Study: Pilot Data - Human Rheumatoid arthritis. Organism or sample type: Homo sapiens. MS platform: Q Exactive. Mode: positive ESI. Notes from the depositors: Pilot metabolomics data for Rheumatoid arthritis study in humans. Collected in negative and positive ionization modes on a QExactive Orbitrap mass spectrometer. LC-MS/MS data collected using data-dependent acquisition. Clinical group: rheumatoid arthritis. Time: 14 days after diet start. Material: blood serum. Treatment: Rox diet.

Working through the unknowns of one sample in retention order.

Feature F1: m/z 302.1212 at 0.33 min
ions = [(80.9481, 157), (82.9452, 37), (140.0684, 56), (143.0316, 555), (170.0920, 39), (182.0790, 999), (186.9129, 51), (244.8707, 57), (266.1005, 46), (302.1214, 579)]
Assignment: Ion C11H21NNaO7+, likely [M+Na]+ of C11H21NO7; structure open. This scan alone may not settle the call.
Peak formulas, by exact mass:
140.0684 C5H11NNaO2+ (C6H10O5 lost)
143.0316 C4H8NaO4+ (C7H13NO3 lost)
182.0790 C7H13NNaO3+ (C4H8O4 lost)
302.1214 C11H21NNaO7+ precursor
Chance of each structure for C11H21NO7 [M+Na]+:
CC(C)C(NC(C=O)C(O)C(O)C(O)CO)C(=O)O (30%)
none of these (70%)

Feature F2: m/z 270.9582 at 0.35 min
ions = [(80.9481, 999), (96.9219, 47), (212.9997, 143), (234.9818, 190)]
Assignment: Likely inorganic or metal-containing ion.

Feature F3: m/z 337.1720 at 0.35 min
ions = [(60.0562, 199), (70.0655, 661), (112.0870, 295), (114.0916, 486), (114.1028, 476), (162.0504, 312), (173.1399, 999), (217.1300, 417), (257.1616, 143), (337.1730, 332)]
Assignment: Best ion formula, uncertain: C12H25N4O7+.
Peak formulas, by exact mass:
70.0655 C4H8N+
112.0870 C5H10N3+
114.0916 C6H12NO+
114.1028 C5H12N3+
162.0504 C4H8N3O4+ (C8H17NO3 lost)
173.1399 C7H17N4O+ (C5H8O6 lost)
217.1300 C8H17N4O3+ (C4H8O4 lost)
257.1616 C11H21N4O3+ (CH4O4 lost)
337.1730 C12H25N4O7+ precursor

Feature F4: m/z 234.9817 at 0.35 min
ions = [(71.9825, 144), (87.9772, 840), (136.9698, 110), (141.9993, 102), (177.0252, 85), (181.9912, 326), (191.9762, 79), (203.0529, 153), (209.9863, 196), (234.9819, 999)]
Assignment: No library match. No formula scored well.

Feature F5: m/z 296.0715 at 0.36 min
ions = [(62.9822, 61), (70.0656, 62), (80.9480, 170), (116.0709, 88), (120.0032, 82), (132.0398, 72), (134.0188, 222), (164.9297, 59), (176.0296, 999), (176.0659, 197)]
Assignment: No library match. Tentative formulas, best first: C12H14N3O4S+ (score 0.12, explains 67%). Losses from the precursor: C6H10O5 to 134.0188. Small ions: 116.0709 C5H10NO2+, 70.0656 C4H8N+.

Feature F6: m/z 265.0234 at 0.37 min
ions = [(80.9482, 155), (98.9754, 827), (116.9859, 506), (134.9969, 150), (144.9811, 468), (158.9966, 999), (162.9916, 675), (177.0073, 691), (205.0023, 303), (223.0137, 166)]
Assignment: Probably not a sample metabolite as such: calcium adduct ion, CaC7H13O8+.

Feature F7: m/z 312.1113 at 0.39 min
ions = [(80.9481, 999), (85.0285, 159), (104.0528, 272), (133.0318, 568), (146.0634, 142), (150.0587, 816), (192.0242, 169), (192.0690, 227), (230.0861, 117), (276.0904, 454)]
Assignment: Best ion formula, uncertain: C11H22NO7S+.
Peak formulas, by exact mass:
85.0285 C4H5O2+
104.0528 C4H10NS+
133.0318 C5H9O2S+ (C6H13NO5 lost)
146.0634 C6H12NOS+ (C5H10O6 lost)
150.0587 C5H12NO2S+ (C6H10O5 lost)
192.0242 C10H8O2S+•
192.0690 C7H14NO3S+ (C4H8O4 lost)
276.0904 C11H18NO5S+ (2 H2O lost)
Chance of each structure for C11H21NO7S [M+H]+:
CSCCC(NC1(CO)OC(CO)C(O)C1O)C(=O)O (8%)
CSCCC(NC1OC(CO)C(O)C(O)C1O)C(=O)O (in silico) (5%)
CSCCC(NC(C=O)C(O)C(O)C(O)CO)C(=O)O (in silico) (3%)
none of these (84%)

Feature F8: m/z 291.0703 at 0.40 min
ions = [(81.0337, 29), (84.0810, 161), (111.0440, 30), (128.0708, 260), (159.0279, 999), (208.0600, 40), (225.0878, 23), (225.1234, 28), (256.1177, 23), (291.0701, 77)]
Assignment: Tentatively Inosine, O=c1nc[nH]c2c1ncn2C1OC(CO)C(O)C1O or a related isomer (C10H12N4O5, [M+Na]+).
Peak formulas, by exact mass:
84.0810 C5H10N+
128.0708 C6H10NO2+ (C4H2N3NaO3 lost)
159.0279 C5H4N4NaO+ (C5H8O4 lost)
291.0701 C10H12N4NaO5+ precursor
Chance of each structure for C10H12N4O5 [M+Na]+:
Inosine, O=c1nc[nH]c2c1ncn2C1OC(CO)C(O)C1O (37%)
Allopurinol riboside, OCC1OC(n2ncc3c(O)ncnc32)C(O)C1O (8%)
none of these (55%)

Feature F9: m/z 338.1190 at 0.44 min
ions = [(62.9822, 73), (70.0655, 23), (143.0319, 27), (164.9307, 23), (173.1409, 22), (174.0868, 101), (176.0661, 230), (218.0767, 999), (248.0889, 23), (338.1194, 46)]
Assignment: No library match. No formula scored well. Losses from the precursor: C6H10O5 to 176.0661. Small ions: 174.0868 C6H12N3O3+.

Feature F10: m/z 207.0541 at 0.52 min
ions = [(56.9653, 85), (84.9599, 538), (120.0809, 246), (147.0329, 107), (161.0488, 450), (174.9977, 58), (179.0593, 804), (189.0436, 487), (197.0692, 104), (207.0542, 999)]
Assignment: Probably not a sample metabolite as such: calcium adduct ion, CaC6H15O5+.

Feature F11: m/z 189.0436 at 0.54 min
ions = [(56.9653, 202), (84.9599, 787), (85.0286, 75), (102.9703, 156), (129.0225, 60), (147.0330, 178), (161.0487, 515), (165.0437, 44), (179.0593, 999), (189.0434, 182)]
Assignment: Probably not a sample metabolite as such: calcium adduct ion, CaC6H13O4+.

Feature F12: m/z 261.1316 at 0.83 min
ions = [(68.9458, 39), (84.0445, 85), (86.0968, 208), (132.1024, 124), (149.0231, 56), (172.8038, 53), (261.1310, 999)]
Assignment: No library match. No formula scored well. Small ions: 132.1024 C6H14NO2+, 86.0968 C5H12N+, 84.0445 C4H6NO+.

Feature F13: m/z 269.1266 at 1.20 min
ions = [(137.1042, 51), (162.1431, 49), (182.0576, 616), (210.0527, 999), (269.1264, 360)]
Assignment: Ion C14H18N2NaO2+, likely [M+Na]+ of C14H18N2O2; structure open.
Peak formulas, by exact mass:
137.1042 C6H14N2Na+ (C8H4O2 lost)
182.0576 C10H9NNaO+ (C4H9NO lost)
210.0527 C11H9NNaO2+ (C3H9N lost)
269.1264 C14H18N2NaO2+ precursor

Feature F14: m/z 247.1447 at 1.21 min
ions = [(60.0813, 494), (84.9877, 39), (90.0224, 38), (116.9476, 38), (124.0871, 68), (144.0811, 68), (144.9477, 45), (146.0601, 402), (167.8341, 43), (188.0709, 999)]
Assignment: [M]+ of C14H19N2O2, probably Hypaphorine, C[N+](C)(C)C(Cc1c[nH]c2ccccc12)C(=O)O. Class: Carboxylic acids and derivatives.
Peak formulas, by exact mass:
60.0813 C3H10N+ protonated trimethylamine
144.0811 C10H10N+ (C4H9NO2 lost)
146.0601 C9H8NO+ (C5H11NO lost)
188.0709 C11H10NO2+ from *C(Cc1c[nH]c2ccccc12)C(=O)O
Chance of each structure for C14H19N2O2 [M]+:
Hypaphorine, C[N+](C)(C)C(Cc1c[nH]c2ccccc12)C(=O)O (89%)
none of these (11%)

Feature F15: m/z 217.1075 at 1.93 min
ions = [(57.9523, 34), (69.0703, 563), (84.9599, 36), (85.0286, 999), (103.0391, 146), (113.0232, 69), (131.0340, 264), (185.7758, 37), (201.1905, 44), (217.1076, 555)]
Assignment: Ion C10H17O5+, likely [M+H]+ of C10H16O5; structure open.
Peak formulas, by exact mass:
69.0703 C5H9+ (C5H8O5 lost)
85.0286 C4H5O2+ (C6H12O3 lost)
103.0391 C4H7O3+ (C6H10O2 lost)
113.0232 C5H5O3+ (C5H12O2 lost)
131.0340 C5H7O4+ (C5H10O lost)
217.1076 C10H17O5+ precursor

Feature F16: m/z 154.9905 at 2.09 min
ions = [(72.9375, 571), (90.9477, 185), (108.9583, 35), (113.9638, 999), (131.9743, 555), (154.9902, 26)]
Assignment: Likely inorganic or metal-containing ion.

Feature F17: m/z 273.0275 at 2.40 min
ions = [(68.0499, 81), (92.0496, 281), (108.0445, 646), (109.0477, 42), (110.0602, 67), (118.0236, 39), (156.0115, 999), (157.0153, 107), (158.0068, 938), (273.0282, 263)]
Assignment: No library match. No formula scored well. Small ions: 110.0602 C6H8NO+, 108.0445 C6H6NO+, 92.0496 C6H6N+, 68.0499 C4H6N+.

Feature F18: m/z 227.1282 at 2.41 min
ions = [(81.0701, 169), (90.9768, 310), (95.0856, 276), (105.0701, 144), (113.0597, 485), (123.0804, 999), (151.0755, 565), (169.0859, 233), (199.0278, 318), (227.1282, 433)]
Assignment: Ion C12H19O4+, likely [M+H]+ of C12H18O4; structure open.
Peak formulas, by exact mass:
81.0701 C6H9+ (C6H10O4 lost)
95.0856 C7H11+ (C5H8O4 lost)
105.0701 C8H9+ (C4H10O4 lost)
113.0597 C6H9O2+ (C6H10O2 lost)
123.0804 C8H11O+ (C4H8O3 lost)
151.0755 C9H11O2+ (C3H8O2 lost)
169.0859 C9H13O3+ (C3H6O lost)
227.1282 C12H19O4+ precursor

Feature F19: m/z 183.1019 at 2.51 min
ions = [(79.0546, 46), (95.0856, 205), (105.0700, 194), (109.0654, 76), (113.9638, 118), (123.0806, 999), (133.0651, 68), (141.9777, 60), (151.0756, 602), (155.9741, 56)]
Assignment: Ion C10H15O3+, likely [M+H]+ of C10H14O3; structure open.
Peak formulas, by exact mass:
79.0546 C6H7+ (C4H8O3 lost)
95.0856 C7H11+ (C3H4O3 lost)
105.0700 C8H9+ (C2H6O3 lost)
109.0654 C7H9O+ (C3H6O2 lost)
123.0806 C8H11O+ (C2H4O2 lost)
133.0651 C9H9O+ (CH6O2 lost)
151.0756 C9H11O2+ (CH4O lost)

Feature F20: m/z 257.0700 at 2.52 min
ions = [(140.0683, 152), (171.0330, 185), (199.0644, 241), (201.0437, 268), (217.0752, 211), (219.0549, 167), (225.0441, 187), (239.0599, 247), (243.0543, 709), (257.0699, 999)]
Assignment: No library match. No formula scored well. Losses from the precursor: H2O to 239.0599, CH4O to 225.0441.

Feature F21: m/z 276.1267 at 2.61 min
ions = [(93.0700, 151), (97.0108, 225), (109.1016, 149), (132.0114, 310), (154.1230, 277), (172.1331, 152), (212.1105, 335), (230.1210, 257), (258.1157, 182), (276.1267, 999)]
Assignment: Tentatively 2-(7-carboxyheptyl)-1,3-thiazolidine-4-carboxylic acid, O=C(O)CCCCCCCC1NC(C(=O)O)CS1 (C12H21NO4S, [M+H]+). Class: Carboxylic acids and derivatives.
Peak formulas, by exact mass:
93.0700 C7H9+ (C5H13NO4S lost)
97.0108 C5H5S+ (C7H17NO4 lost)
109.1016 C8H13+ (C4H9NO4S lost)
132.0114 C4H6NO2S+ (C8H16O2 lost)
154.1230 C9H16NO+ (C3H6O3S lost)
172.1331 C9H18NO2+ (C3H4O2S lost)
212.1105 C11H18NOS+ (CH2O2 + H2O lost)
230.1210 C11H20NO2S+ (CH2O2 lost)
258.1157 C12H20NO3S+ (H2O lost)
276.1267 C12H22NO4S+ precursor
Chance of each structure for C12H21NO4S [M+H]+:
2-(7-carboxyheptyl)-1,3-thiazolidine-4-carboxylic acid, O=C(O)CCCCCCCC1NC(C(=O)O)CS1 (68%)
none of these (32%)

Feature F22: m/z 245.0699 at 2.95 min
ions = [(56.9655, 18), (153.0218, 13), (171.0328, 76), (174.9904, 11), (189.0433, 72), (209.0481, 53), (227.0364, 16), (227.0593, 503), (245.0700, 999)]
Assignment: Likely metal adduct ion.

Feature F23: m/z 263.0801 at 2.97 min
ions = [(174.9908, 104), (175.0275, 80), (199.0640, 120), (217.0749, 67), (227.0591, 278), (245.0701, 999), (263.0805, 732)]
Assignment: Likely metal adduct ion.

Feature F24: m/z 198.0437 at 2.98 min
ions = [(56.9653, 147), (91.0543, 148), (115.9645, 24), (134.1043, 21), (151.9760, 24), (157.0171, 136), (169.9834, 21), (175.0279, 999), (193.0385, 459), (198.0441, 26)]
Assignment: Likely metal adduct ion.

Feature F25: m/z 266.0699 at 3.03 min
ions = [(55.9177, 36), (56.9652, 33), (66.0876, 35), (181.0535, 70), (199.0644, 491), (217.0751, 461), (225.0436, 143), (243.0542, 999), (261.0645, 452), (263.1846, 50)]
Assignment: Likely metal adduct ion.

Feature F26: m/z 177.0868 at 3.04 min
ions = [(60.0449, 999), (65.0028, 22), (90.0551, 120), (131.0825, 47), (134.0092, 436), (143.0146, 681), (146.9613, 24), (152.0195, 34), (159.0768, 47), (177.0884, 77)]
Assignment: Best ion formula, uncertain: C6H13N2O4+. Possibly formed in the source.
Peak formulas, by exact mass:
60.0449 C2H6NO+ (C4H7NO3 lost)
90.0551 C3H8NO2+ (C3H5NO2 lost)
131.0825 C5H11N2O2+ (CH2O2 lost)
159.0768 C6H11N2O3+ (H2O lost)
177.0884 C6H13N2O4+ precursor

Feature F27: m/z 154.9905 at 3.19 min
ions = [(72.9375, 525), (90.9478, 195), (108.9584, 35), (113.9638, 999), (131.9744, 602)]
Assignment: Likely inorganic or metal-containing ion.

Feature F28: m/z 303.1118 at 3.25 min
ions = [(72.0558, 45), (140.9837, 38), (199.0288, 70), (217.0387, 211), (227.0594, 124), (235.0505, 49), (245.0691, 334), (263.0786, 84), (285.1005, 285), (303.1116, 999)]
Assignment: Likely metal adduct ion.

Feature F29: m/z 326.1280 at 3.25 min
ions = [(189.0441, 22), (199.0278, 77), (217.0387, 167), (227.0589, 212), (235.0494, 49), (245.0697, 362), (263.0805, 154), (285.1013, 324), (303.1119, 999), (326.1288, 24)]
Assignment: Likely metal adduct ion.

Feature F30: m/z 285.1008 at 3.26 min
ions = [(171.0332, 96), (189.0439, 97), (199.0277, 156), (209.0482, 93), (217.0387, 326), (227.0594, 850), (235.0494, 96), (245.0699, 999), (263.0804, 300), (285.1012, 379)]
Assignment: Likely metal adduct ion.

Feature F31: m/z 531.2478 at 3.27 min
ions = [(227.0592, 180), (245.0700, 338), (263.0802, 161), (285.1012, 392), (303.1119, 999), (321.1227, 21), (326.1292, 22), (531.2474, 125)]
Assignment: Best ion formula, uncertain: C29H36N2NaO6+. This ion alone may not settle the call.
Peak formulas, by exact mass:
227.0592 C14H8N2Na+
245.0700 C14H10N2NaO+
263.0802 C14H12N2NaO2+
285.1012 C17H14N2NaO+
531.2474 C29H36N2NaO6+ precursor

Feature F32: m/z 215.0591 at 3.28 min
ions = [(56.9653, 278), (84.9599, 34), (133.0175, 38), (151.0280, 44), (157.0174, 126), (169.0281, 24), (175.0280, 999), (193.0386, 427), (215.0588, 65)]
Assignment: Probably not a sample metabolite as such: calcium adduct ion, CaC8H15O4+.

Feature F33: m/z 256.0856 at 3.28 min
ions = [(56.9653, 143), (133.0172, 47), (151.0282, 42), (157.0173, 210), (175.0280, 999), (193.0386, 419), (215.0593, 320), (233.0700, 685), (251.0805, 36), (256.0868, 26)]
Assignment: Likely metal adduct ion.

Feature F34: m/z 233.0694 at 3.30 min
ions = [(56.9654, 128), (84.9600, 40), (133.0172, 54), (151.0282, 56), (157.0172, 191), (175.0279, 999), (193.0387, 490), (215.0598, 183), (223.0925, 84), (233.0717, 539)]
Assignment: Likely metal adduct ion.
